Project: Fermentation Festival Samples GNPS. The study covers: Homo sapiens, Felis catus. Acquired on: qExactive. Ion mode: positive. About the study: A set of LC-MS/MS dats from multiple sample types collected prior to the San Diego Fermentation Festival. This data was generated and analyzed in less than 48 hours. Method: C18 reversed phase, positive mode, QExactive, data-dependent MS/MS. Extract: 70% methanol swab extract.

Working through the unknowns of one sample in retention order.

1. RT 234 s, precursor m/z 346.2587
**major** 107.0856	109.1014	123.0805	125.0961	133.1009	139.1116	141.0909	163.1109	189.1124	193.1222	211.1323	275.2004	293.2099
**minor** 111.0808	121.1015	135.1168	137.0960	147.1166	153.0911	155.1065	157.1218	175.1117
Fragments with one fitting formula: 155.1065 C9H15O2+, 141.0909 C8H13O2+, 139.1116 C9H15O+, 137.0960 C9H13O+, 135.1168 C10H15+, 133.1009 C10H13+, 125.0961 C8H13O+, 123.0805 C8H11O+, 111.0808 C7H11O+, 109.1014 C8H13+, 107.0856 C8H11+.

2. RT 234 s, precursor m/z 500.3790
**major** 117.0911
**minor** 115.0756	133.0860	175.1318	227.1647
Fragments with one fitting formula: 133.0860 C6H13O3+, 117.0911 C6H13O2+, 115.0756 C6H11O2+.

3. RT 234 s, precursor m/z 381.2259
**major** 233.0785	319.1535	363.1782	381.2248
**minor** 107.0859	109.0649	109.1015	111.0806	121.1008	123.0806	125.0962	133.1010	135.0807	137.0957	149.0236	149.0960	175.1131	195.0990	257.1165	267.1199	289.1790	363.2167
Fragments with one fitting formula: 149.0960 C10H13O+, 137.0957 C9H13O+, 135.0807 C9H11O+, 133.1010 C10H13+, 125.0962 C8H13O+, 123.0806 C8H11O+, 111.0806 C7H11O+, 109.1015 C8H13+, 109.0649 C7H9O+, 107.0859 C8H11+.

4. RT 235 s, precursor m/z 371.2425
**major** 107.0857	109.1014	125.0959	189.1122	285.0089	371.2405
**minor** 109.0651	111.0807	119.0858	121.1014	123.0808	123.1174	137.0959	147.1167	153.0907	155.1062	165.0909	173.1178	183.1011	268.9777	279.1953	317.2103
Fragments with one fitting formula: 173.1178 C9H17O3+, 147.1167 C11H15+, 137.0959 C9H13O+, 125.0959 C8H13O+, 123.0808 C8H11O+, 119.0858 C9H11+, 111.0807 C7H11O+, 109.1014 C8H13+, 109.0651 C7H9O+, 107.0857 C8H11+.

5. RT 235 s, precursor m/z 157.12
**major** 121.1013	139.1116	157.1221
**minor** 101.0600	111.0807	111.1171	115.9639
Fragments with one fitting formula: 111.0807 C7H11O+.

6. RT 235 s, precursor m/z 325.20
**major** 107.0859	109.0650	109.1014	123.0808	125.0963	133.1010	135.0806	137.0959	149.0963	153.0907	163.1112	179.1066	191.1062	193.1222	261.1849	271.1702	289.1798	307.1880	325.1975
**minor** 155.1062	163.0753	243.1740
Fragments with one fitting formula: 155.1062 C9H15O2+, 149.0963 C10H13O+, 137.0959 C9H13O+, 135.0806 C9H11O+, 133.1010 C10H13+, 125.0963 C8H13O+, 123.0808 C8H11O+, 109.1014 C8H13+, 109.0650 C7H9O+, 107.0859 C8H11+.

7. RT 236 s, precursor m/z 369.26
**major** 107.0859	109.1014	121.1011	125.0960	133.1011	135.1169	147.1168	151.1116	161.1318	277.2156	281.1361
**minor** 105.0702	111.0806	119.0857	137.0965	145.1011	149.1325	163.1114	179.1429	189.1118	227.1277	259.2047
Fragments with one fitting formula: 163.1114 C11H15O+, 161.1318 C12H17+, 151.1116 C10H15O+, 149.1325 C11H17+, 147.1168 C11H15+, 145.1011 C11H13+, 137.0965 C9H13O+, 135.1169 C10H15+, 133.1011 C10H13+, 125.0960 C8H13O+, 119.0857 C9H11+, 111.0806 C7H11O+, 109.1014 C8H13+, 107.0859 C8H11+, 105.0702 C8H9+.

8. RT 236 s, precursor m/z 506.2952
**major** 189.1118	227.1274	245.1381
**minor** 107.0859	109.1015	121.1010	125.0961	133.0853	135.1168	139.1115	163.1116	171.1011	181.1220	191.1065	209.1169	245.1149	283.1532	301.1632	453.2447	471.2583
Fragments with one fitting formula: 163.1116 C11H15O+, 125.0961 C8H13O+, 107.0859 C8H11+.

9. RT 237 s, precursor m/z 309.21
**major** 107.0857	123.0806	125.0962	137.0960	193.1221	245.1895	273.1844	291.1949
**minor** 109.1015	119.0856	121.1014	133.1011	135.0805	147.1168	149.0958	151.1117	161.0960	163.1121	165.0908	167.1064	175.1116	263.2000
Fragments with one fitting formula: 147.1168 C11H15+, 133.1011 C10H13+, 119.0856 C9H11+, 109.1015 C8H13+, 107.0857 C8H11+.

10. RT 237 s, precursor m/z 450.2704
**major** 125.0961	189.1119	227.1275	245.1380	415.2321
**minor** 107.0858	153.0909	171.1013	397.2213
Fragments with one fitting formula: 171.1013 C9H15O3+, 125.0961 C8H13O+, 107.0858 C8H11+.

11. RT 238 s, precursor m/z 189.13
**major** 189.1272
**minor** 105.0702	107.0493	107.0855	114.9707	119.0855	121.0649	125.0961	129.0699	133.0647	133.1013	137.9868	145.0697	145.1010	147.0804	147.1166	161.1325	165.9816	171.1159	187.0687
Unknown.

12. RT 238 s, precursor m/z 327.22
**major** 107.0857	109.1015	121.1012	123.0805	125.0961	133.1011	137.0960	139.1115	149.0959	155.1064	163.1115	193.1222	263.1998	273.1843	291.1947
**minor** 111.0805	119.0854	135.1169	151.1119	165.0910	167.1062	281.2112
Fragments with one fitting formula: 163.1115 C11H15O+, 151.1119 C10H15O+, 149.0959 C10H13O+, 139.1115 C9H15O+, 137.0960 C9H13O+, 135.1169 C10H15+, 133.1011 C10H13+, 125.0961 C8H13O+, 123.0805 C8H11O+, 119.0854 C9H11+, 111.0805 C7H11O+, 109.1015 C8H13+, 107.0857 C8H11+.

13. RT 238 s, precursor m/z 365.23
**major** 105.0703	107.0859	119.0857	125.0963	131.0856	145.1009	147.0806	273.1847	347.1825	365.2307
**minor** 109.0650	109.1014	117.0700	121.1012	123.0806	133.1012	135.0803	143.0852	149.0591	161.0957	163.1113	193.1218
Fragments with one fitting formula: 145.1009 C11H13+, 143.0852 C11H11+, 135.0803 C9H11O+, 133.1012 C10H13+, 131.0856 C10H11+, 125.0963 C8H13O+, 123.0806 C8H11O+, 119.0857 C9H11+, 117.0700 C9H9+, 109.1014 C8H13+, 109.0650 C7H9O+, 107.0859 C8H11+, 105.0703 C8H9+.

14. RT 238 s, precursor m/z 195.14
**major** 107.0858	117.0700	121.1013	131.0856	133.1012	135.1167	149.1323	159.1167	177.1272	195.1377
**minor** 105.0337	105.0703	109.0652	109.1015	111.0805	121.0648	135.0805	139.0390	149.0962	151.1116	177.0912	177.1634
Fragments with one fitting formula: 149.0962 C10H13O+, 135.0805 C9H11O+, 109.1015 C8H13+, 109.0652 C7H9O+, 107.0858 C8H11+, 105.0703 C8H9+.

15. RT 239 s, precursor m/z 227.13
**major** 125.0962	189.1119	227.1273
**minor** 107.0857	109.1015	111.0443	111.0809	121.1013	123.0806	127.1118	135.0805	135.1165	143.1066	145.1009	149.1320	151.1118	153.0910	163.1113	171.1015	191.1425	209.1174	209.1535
Fragments with one fitting formula: 151.1118 C10H15O+, 149.1320 C11H17+, 135.1165 C10H15+, 111.0809 C7H11O+, 111.0443 C6H7O2+, 109.1015 C8H13+, 107.0857 C8H11+.

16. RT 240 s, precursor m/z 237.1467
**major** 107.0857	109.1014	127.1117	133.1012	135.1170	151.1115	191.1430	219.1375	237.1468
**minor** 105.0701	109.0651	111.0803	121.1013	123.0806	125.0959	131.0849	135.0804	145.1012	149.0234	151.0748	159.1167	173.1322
Fragments with one fitting formula: 173.1322 C13H17+, 159.1167 C12H15+, 151.1115 C10H15O+, 145.1012 C11H13+, 135.1170 C10H15+, 135.0804 C9H11O+, 133.1012 C10H13+, 131.0849 C10H11+, 127.1117 C8H15O+, 125.0959 C8H13O+, 123.0806 C8H11O+, 111.0803 C7H11O+, 109.1014 C8H13+.

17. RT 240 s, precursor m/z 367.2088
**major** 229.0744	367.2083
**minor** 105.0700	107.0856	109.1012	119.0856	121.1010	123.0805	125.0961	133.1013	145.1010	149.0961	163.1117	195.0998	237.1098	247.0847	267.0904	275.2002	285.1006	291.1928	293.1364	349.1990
Fragments with one fitting formula: 163.1117 C11H15O+, 149.0961 C10H13O+, 145.1010 C11H13+, 133.1013 C10H13+, 125.0961 C8H13O+, 123.0805 C8H11O+, 119.0856 C9H11+, 109.1012 C8H13+, 107.0856 C8H11+, 105.0700 C8H9+.

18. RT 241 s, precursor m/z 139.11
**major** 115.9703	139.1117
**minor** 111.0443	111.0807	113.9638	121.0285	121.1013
No annotation.

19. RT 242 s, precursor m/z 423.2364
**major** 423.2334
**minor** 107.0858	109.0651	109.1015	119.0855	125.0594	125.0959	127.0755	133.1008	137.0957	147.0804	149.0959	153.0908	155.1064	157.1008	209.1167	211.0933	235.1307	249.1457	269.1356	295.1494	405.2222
Fragments with one fitting formula: 157.1008 C12H13+, 155.1064 C9H15O2+, 149.0959 C10H13O+, 137.0957 C9H13O+, 133.1008 C10H13+, 127.0755 C7H11O2+, 125.0959 C8H13O+, 125.0594 C7H9O2+, 119.0855 C9H11+, 109.1015 C8H13+, 109.0651 C7H9O+, 107.0858 C8H11+.

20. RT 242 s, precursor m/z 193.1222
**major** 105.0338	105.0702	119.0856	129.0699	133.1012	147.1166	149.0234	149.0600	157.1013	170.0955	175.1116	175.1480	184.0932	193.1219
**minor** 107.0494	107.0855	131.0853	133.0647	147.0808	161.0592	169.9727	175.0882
Fragments with one fitting formula: 147.1166 C11H15+, 133.1012 C10H13+, 131.0853 C10H11+, 119.0856 C9H11+, 107.0855 C8H11+, 107.0494 C7H7O+, 105.0702 C8H9+.

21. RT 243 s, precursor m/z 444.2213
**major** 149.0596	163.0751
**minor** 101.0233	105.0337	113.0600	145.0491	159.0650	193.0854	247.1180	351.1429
Fragments with one fitting formula: 101.0233 C4H5O3+.

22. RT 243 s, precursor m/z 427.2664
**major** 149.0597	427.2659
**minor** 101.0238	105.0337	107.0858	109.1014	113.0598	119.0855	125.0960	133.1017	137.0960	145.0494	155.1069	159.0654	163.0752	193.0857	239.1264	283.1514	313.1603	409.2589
Fragments with one fitting formula: 155.1069 C9H15O2+, 137.0960 C9H13O+, 133.1017 C10H13+, 125.0960 C8H13O+, 119.0855 C9H11+, 113.0598 C6H9O2+, 109.1014 C8H13+, 107.0858 C8H11+, 101.0238 C4H5O3+.
